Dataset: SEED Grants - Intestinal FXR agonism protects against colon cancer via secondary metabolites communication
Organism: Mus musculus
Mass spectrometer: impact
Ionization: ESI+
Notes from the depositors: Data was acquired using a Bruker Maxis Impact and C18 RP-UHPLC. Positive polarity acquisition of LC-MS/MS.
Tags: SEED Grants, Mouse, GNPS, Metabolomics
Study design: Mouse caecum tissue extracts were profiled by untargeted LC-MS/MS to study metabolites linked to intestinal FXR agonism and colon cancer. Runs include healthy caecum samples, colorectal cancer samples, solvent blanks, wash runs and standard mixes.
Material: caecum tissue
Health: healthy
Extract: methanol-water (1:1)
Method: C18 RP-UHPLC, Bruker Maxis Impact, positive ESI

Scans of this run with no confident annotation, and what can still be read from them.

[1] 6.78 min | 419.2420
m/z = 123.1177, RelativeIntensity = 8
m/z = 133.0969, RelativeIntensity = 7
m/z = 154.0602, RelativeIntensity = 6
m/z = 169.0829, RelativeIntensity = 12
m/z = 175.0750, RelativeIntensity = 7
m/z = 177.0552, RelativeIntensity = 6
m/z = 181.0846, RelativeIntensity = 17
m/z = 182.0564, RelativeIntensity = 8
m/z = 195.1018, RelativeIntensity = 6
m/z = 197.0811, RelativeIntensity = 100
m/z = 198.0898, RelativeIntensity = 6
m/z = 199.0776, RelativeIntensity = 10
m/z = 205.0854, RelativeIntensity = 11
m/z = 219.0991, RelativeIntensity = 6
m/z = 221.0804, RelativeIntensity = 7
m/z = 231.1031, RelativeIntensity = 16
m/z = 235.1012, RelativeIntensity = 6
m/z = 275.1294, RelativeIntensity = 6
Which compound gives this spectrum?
Composition C24H35O6+; not identified further. This scan alone may not settle the call. (p = 0.96).
Fragment ions: 123.1177 = C9H15+; 175.0750 = C11H11O2+; 177.0552 = C10H9O3+; 195.1018 = C11H15O3+; 197.0811 = C10H13O4+; 205.0854 = C12H13O3+; 221.0804 = C12H13O4+

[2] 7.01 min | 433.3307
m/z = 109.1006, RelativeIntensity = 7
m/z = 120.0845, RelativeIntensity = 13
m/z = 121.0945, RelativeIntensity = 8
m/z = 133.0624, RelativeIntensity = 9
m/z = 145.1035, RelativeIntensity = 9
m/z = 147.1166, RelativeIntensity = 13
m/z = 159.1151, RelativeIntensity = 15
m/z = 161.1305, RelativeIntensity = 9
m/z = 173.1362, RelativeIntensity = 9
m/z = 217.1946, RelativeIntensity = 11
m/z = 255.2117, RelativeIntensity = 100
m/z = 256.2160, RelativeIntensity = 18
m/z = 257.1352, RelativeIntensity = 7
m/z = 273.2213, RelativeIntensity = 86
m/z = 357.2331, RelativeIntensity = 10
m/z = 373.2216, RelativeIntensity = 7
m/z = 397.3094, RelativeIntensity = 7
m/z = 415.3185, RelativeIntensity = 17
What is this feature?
Composition C27H45O4+; not identified further.

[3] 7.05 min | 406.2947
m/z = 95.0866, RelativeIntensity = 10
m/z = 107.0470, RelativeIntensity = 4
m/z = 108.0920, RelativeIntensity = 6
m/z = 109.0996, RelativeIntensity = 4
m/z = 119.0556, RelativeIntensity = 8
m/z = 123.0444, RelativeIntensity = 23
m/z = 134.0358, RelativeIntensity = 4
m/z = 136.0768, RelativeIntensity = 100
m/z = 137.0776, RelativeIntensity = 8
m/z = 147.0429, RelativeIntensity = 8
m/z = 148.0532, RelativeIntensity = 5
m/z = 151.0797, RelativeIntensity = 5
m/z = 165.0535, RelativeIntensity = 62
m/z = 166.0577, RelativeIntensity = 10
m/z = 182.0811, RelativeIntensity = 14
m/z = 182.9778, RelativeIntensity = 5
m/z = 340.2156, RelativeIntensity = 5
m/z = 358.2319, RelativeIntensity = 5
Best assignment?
Composition C24H40NO4+; not identified further. This scan alone may not settle the call.

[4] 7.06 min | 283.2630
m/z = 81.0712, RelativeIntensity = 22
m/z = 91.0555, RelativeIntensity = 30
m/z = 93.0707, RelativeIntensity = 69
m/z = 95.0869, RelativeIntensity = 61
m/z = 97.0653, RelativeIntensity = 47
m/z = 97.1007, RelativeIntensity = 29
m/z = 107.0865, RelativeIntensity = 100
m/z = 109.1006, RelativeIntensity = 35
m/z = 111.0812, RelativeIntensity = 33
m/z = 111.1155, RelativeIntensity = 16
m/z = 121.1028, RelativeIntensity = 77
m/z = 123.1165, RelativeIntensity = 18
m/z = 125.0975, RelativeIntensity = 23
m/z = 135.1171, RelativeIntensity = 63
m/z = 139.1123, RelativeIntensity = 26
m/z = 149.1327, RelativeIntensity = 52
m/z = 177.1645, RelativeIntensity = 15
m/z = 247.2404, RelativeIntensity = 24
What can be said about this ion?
Composition C18H35O2+; not identified further. This ion alone may not settle the call.

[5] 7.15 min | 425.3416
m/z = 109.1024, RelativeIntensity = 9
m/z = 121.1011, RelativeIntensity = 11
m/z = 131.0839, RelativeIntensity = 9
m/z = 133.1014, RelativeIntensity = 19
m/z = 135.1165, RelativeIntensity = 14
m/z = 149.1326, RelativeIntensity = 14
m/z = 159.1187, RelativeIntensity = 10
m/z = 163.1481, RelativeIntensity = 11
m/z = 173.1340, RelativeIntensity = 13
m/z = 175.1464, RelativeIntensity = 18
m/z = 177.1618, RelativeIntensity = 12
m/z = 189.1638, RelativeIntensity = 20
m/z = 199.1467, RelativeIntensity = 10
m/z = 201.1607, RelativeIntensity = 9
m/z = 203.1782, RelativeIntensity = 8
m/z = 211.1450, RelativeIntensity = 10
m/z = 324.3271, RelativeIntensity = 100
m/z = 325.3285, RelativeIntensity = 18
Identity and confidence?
Tentative composition C29H45O2+. This scan alone may not settle the call. Much of the strong signal is not assigned to this ion.

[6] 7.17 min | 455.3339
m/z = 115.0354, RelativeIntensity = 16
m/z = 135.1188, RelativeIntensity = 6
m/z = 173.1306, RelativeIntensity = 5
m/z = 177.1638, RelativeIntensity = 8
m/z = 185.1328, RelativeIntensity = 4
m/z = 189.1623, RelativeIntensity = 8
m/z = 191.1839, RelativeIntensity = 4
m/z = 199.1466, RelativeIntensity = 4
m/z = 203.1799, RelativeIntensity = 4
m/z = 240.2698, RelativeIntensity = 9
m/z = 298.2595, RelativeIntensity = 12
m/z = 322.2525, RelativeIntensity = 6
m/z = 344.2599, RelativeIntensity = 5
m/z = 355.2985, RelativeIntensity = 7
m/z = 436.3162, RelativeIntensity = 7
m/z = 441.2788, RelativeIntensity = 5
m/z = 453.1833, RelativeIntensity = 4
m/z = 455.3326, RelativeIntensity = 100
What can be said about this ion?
Unknown.

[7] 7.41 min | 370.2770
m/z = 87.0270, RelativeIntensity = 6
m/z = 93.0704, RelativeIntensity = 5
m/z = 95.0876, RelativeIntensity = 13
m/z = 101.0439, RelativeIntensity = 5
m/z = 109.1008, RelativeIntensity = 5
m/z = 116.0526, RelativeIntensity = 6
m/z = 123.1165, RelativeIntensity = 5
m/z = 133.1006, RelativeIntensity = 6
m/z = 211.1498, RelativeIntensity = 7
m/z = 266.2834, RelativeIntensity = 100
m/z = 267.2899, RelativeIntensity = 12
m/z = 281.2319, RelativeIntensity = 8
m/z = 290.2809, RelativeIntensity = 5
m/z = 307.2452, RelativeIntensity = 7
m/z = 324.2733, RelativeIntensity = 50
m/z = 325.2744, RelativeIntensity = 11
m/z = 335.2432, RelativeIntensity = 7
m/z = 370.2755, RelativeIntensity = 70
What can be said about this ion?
Ion C21H40NO2S+, likely [M+H]+ of C21H39NO2S; structure open. (p = 0.83).
Ranked candidates for C21H39NO2S [M+H]+: 0.20 CCCCCCCCC=CCCCCCCCC1NC(C(=O)O)CS1 (in silico); 0.03 CCCCCC=CCC=CCCCCCCCCNC(CS)C(=O)O; 0.77 other
Fragment ions: 87.0270 = C4H7S+; 93.0704 = C7H9+; 109.1008 = C8H13+; 116.0526 = C5H10NS+; 123.1165 = C9H15+; 133.1006 = C10H13+; 266.2834 = C18H36N+; 307.2452 = C20H35S+; 370.2755 = C21H40NO2S+ (precursor)

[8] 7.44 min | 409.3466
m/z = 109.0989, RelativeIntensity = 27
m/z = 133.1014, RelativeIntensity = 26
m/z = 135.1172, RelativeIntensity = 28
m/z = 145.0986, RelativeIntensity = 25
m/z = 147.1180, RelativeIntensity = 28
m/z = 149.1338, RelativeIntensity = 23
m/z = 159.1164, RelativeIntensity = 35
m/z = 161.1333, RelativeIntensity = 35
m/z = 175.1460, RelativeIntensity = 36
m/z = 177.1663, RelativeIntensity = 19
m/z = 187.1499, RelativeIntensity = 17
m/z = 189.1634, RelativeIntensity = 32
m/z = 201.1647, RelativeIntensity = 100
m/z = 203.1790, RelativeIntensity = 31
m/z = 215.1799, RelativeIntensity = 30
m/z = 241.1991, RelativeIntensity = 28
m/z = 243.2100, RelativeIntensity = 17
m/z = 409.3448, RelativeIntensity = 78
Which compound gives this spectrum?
Composition C29H45O+; not identified further. This scan alone may not settle the call.

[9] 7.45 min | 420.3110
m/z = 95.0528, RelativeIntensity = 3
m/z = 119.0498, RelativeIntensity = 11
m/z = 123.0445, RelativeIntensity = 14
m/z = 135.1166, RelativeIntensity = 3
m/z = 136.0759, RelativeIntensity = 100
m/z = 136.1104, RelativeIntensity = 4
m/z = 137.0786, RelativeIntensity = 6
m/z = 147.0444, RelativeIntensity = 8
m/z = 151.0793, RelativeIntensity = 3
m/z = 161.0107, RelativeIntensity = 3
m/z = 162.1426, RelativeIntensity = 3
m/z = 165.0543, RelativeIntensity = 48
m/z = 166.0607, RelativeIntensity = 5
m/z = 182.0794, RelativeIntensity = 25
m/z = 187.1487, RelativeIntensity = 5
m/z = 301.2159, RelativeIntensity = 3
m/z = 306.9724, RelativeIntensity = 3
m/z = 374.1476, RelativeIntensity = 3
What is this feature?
[M+H]+ of C25H41NO4; probably Tyr-C16:0, CCCCCCCCCCCCCCCC(=O)NC(Cc1ccc(O)cc1)C(=O)O or a near isomer. Class: Carboxylic acids and derivatives. (p = 0.78).
Ranked candidates for C25H41NO4 [M+H]+: 0.78 Tyr-C16:0, CCCCCCCCCCCCCCCC(=O)NC(Cc1ccc(O)cc1)C(=O)O; 0.22 other
Fragment ions: 119.0498 = C8H7O+; 123.0445 = C7H7O2+; 136.0759 = C8H10NO+; 147.0444 = C9H7O2+; 165.0543 = C9H9O3+; 187.1487 = C14H19+

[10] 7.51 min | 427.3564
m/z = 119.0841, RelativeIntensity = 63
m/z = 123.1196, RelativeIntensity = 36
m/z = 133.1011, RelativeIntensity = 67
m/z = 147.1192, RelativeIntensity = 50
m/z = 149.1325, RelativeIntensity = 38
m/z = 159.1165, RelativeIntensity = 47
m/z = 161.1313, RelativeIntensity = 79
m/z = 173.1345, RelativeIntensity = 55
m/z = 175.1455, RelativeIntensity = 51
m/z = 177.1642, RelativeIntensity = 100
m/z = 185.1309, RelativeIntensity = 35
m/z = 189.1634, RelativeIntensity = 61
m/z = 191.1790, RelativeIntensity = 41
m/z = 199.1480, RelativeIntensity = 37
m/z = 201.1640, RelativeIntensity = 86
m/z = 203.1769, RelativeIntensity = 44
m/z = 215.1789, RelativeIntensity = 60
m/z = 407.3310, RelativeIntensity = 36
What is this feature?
Composition C29H47O2+; not identified further.

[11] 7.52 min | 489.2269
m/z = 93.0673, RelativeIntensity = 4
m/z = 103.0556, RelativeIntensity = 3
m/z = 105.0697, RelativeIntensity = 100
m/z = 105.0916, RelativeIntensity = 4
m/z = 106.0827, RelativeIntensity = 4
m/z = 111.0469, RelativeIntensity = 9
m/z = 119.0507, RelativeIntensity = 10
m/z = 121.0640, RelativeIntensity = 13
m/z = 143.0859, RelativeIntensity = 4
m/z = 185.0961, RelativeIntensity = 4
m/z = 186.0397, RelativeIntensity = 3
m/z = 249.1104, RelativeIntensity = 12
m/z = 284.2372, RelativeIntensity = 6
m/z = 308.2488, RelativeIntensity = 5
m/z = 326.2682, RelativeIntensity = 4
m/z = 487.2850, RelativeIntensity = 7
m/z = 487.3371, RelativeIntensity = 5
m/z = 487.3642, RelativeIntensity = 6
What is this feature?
Tentative composition C30H33O6+. This ion alone may not settle the call. (p = 0.76).
Fragment ions: 105.0697 = C8H9+; 105.0916 = C5H13O2+; 121.0640 = C8H9O+

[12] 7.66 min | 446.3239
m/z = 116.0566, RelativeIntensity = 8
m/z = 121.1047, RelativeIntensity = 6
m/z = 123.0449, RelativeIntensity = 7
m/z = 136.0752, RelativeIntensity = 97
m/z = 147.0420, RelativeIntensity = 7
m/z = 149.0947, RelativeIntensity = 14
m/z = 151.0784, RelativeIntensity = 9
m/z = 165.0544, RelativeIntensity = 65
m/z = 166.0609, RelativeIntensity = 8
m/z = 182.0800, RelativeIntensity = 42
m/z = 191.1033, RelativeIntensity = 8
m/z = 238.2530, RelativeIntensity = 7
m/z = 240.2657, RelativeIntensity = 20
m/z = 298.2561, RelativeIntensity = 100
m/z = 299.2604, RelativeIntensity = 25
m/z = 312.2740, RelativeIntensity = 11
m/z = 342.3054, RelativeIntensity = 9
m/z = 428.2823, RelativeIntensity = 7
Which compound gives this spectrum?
Tentative composition C27H44NO4+. This scan alone may not settle the call. (p = 0.89).
Fragment ions: 123.0449 = C7H7O2+; 136.0752 = C8H10NO+; 165.0544 = C9H9O3+; 182.0800 = C9H12NO3+; 238.2530 = C16H32N+

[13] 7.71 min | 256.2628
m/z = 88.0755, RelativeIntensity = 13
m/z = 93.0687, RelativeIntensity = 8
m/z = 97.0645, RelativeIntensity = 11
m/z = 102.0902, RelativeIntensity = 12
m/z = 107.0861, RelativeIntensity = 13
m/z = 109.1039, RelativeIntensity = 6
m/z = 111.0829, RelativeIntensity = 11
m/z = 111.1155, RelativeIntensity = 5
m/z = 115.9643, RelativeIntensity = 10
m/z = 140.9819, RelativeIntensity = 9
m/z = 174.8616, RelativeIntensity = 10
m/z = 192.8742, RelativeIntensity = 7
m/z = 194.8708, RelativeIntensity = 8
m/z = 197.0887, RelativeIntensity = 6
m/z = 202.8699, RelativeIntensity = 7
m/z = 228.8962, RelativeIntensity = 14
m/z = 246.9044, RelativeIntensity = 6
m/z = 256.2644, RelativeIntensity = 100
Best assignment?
Tentative composition C16H34NO+.

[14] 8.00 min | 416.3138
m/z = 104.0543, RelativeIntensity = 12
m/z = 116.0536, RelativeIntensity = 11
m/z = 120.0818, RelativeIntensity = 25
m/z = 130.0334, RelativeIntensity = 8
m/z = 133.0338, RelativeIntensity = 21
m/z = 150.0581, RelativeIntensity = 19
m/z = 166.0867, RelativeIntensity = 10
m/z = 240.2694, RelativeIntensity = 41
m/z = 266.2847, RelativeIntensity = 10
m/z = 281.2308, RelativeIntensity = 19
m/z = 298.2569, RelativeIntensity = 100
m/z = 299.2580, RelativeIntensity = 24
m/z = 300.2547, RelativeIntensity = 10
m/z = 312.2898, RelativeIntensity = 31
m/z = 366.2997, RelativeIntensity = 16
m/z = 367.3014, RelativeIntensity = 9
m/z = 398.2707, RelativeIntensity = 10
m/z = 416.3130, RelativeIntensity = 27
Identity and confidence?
Tentative composition C24H43NNaO3+. This ion alone may not settle the call.

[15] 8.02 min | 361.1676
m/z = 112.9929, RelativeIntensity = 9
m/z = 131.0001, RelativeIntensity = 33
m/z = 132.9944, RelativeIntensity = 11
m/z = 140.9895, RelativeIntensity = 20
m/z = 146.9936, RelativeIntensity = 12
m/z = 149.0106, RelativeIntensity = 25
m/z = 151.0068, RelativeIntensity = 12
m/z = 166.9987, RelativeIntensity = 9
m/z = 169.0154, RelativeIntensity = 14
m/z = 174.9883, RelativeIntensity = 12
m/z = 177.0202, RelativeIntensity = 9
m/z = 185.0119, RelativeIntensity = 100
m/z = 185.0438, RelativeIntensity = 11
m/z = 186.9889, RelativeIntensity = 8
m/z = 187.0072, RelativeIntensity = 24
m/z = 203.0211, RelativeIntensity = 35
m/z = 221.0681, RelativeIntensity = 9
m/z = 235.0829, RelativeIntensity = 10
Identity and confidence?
Likely metal adduct ion. This scan alone may not settle the call. (p = 0.79)

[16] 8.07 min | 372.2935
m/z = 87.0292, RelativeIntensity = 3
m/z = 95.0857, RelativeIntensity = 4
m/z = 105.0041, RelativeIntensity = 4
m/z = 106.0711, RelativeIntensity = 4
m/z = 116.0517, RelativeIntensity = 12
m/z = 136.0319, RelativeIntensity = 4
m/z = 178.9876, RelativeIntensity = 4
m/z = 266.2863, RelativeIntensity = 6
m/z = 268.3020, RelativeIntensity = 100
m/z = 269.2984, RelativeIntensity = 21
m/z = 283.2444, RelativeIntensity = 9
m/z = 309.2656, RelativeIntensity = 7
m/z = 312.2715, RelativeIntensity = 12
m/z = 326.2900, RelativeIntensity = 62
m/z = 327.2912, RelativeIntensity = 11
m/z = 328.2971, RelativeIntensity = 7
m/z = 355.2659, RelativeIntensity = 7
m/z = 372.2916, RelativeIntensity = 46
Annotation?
Tentative composition C21H42NO2S+. This scan alone may not settle the call.

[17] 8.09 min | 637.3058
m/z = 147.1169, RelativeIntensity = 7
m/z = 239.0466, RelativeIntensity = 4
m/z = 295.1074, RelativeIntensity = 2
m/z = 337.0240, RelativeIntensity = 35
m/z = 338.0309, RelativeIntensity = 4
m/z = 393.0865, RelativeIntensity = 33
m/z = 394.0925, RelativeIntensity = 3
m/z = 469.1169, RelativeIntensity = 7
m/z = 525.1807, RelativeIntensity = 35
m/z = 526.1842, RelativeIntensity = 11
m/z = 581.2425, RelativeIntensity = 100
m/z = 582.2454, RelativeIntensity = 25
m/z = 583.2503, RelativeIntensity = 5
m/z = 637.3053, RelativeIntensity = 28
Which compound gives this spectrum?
Tentative composition C33H51O8P2+. (p = 0.58).
Ranked candidates for C33H50O8P2 [M+H]+: 0.47 CC(C)(C)c1ccc(OP2(=O)OCC3(CO2)COP(=O)(Oc2ccc(C(C)(C)C)cc2C(C)(C)C)OC3)c(C(C)(C)C)c1; 0.53 other
Fragment ions: 147.1169 = C11H15+; 337.0240 = C11H15O8P2+; 393.0865 = C15H23O8P2+; 469.1169 = C21H27O8P2+; 525.1807 = C25H35O8P2+; 581.2425 = C29H43O8P2+; 637.3053 = C33H51O8P2+ (precursor)

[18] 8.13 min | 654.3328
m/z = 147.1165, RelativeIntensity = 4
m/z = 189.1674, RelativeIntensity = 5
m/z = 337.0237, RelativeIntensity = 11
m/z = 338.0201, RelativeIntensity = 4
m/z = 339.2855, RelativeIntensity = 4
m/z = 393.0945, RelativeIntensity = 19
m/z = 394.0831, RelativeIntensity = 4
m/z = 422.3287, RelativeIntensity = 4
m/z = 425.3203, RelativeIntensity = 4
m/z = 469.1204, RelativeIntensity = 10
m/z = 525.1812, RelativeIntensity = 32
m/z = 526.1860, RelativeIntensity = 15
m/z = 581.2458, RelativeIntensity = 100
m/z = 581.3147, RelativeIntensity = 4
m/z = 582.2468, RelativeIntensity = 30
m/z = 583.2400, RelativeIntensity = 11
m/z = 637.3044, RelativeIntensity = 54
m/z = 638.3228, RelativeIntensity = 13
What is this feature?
Tentative composition C33H54NO8P2+. This spectrum alone may not be enough to confirm it.

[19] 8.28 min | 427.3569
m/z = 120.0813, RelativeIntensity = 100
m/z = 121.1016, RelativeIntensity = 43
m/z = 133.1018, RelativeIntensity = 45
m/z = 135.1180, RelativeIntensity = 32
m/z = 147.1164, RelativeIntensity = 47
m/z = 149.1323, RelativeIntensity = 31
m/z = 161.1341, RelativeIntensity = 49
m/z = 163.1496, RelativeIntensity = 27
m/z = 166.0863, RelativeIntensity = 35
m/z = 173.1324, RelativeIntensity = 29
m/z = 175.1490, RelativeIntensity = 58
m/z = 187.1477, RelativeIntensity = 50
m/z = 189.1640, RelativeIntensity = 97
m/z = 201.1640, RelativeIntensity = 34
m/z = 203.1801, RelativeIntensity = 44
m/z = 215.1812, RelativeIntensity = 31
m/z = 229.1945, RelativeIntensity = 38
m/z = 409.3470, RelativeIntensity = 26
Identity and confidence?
Losses from the precursor: H2O to 409.3470. Small ions: 173.1324 C13H17+, 149.1323 C11H17+, 147.1164 C11H15+, 121.1016 C9H13+, 120.0813 C8H10N+. Commonly read as 120.0813 (phenylalanine immonium), though other structures fit.

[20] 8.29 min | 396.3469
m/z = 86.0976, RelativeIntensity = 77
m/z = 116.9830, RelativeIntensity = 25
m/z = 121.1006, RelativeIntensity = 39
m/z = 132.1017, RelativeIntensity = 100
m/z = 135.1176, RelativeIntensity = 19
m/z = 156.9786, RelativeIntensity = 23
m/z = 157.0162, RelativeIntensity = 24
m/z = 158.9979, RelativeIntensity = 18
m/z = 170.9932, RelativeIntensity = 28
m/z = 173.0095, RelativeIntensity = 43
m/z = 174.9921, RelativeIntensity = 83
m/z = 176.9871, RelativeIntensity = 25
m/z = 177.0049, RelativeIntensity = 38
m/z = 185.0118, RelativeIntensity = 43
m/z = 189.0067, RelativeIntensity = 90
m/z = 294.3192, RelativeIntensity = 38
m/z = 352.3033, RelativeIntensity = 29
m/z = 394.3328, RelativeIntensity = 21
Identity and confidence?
Composition C24H46NO3+; not identified further. Much of the strong signal is not assigned to this ion.

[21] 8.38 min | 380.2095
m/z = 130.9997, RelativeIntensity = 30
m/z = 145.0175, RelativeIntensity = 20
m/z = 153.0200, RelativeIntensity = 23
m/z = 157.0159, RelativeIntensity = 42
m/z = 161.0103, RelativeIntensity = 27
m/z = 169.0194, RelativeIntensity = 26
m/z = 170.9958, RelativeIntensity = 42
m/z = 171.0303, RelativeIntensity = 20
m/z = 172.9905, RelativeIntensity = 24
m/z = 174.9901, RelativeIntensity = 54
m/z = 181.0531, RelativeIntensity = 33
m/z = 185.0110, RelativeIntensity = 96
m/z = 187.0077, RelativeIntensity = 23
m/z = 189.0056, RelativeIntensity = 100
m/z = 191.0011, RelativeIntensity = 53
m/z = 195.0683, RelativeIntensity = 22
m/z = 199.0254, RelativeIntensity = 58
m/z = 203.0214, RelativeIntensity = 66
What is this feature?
Likely metal adduct ion. (p = 0.60)

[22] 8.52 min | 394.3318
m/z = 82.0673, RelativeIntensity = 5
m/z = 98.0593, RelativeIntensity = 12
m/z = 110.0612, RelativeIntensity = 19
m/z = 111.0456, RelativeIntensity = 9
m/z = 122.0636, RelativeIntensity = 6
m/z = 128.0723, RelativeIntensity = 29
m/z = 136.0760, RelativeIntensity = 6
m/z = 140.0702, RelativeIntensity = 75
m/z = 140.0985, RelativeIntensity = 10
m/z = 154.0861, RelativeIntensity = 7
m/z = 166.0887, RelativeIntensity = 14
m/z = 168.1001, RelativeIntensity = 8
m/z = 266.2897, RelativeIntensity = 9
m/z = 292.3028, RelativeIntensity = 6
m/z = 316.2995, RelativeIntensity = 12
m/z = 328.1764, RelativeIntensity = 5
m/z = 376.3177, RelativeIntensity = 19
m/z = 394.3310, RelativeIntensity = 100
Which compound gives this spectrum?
Tentative composition C24H44NO3+.

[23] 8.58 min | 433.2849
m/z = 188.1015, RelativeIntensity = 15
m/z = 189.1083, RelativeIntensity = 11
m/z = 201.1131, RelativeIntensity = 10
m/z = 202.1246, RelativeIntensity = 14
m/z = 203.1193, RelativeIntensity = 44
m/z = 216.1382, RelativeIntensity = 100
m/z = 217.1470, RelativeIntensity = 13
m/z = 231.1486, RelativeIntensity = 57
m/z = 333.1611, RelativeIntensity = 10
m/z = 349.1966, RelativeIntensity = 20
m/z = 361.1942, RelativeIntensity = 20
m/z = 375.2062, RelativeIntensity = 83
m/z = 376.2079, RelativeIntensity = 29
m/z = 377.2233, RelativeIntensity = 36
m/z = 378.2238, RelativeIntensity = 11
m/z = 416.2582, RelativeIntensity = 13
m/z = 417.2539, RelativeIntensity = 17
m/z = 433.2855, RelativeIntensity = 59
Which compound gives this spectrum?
[M+H]+ of C28H36N2O2; best candidate, uncertain: CCOc1ccc2c(c1)C(C)=CC(C)(C)N2c1cc(OCC)cc2c1NC(C)(C)C=C2C. This scan alone may not settle the call. (p = 0.64).
Ranked candidates for C28H36N2O2 [M+H]+: 0.64 CCOc1ccc2c(c1)C(C)=CC(C)(C)N2c1cc(OCC)cc2c1NC(C)(C)C=C2C; 0.36 other
Fragment ions: 216.1382 = C14H18NO+; 231.1486 = C14H19N2O+; 375.2062 = C24H27N2O2+; 377.2233 = C24H29N2O2+; 416.2582 = C28H34NO2+; 417.2539 = C27H33N2O2+; 433.2855 = C28H37N2O2+ (precursor)

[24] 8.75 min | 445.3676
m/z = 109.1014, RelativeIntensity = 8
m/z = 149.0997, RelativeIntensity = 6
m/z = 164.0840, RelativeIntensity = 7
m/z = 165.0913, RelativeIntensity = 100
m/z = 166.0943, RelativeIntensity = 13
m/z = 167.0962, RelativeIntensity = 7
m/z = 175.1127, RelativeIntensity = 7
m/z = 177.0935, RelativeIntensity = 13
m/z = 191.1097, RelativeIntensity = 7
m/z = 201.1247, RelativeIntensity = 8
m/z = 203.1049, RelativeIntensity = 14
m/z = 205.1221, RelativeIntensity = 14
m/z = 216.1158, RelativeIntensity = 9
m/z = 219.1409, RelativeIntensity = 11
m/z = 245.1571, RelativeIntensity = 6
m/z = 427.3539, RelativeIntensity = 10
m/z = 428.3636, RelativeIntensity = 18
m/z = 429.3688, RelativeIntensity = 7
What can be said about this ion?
Composition C29H49O3+; not identified further. This scan alone may not settle the call. (p = 0.91).
Fragment ions: 109.1014 = C8H13+; 165.0913 = C10H13O2+; 205.1221 = C13H17O2+; 428.3636 = C29H48O2+•

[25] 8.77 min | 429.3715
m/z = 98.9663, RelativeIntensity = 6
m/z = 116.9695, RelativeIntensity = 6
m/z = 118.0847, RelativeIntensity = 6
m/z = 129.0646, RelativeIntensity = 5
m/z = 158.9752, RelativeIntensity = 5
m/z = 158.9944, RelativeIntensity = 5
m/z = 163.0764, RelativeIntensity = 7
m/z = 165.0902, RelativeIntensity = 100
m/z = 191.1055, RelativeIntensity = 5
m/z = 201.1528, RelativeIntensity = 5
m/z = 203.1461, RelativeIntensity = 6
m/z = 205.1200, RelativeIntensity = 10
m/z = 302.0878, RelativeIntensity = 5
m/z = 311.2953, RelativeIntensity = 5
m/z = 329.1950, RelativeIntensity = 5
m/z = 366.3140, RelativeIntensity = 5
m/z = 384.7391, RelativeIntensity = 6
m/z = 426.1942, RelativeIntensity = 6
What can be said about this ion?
Tentative composition C29H49O2+. (p = 0.85).
Fragment ions: 165.0902 = C10H13O2+; 311.2953 = C20H39O2+
